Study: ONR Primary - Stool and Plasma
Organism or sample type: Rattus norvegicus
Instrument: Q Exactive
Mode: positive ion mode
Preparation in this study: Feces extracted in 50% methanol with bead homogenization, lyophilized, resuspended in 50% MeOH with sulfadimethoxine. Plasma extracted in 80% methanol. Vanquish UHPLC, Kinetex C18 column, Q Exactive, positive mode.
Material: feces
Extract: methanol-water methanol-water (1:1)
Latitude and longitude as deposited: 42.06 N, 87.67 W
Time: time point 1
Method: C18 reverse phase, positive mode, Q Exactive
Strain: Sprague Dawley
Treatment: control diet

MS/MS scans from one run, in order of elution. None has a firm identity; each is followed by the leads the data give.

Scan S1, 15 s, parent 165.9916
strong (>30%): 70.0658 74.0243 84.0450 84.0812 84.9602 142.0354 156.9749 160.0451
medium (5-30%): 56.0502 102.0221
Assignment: Small ions: 74.0243 C2H4NO2+. Formula: undetermined. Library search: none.

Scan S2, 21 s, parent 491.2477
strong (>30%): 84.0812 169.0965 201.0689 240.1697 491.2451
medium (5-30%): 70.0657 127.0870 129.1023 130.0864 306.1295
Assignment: Small ions: 130.0864 C6H12NO2+, 129.1023 C6H13N2O+, 127.0870 C6H11N2O+, 84.0812 C5H10N+, 70.0657 C4H8N+. Formula: undetermined. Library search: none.

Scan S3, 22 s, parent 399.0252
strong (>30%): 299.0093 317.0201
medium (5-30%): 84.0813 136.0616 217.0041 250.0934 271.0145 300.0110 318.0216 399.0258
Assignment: Small ions: 136.0616 C5H6N5+, 84.0813 C5H10N+. Ranked ion formulas (unconfirmed): C13H16KN2O8S+ 0.20. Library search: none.

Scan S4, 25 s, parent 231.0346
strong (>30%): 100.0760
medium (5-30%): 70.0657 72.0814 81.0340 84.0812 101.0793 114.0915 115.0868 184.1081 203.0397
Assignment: Small ions: 81.0340 C5H5O+. Ranked ion formulas (unconfirmed): C9H12ClN2OS+ 0.49; C8H12N2O2PS+ 0.19. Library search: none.

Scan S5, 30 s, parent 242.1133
strong (>30%): 70.0657 [C4H8N+] 83.0609 [C4H7N2+] 84.0812 [C5H10N+] 129.1021 [C6H13N2O+] 164.0818 [C8H10N3O+ (C2H6O3 lost)] 180.1015 210.0870 [C9H12N3O3+ (CH4O lost)] 214.1185 [C9H16N3O3+ (CO lost)] 224.0908 242.1123 [C10H16N3O4+ precursor]
Assignment: C10H16N3O4+; most likely C10H15N3O4 as [M+H]+. No structure assigned.

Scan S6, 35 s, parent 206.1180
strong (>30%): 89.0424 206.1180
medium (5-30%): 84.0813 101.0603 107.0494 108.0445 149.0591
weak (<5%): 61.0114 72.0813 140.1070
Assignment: Best ion formula, uncertain: C12H16NO2+. A better scan would help confirm this.

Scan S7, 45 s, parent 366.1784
strong (>30%): 235.0824 [C10H11N4O3+] 366.1757 [C16H24N5O5+ precursor]
medium (5-30%): 70.0657 [C4H8N+] 84.0811 [C5H10N+] 86.0969 [C5H12N+] 110.0716 [C5H8N3+] 189.0768 190.0609 [C9H8N3O2+] 207.0876 [C9H11N4O2+] 217.0710
Assignment: Best ion formula, uncertain: C16H24N5O5+. A better scan would help confirm this.

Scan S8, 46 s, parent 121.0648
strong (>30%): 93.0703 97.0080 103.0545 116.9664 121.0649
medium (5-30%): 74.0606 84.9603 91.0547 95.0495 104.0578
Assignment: The ion is C8H9O+. A better scan would help confirm this.
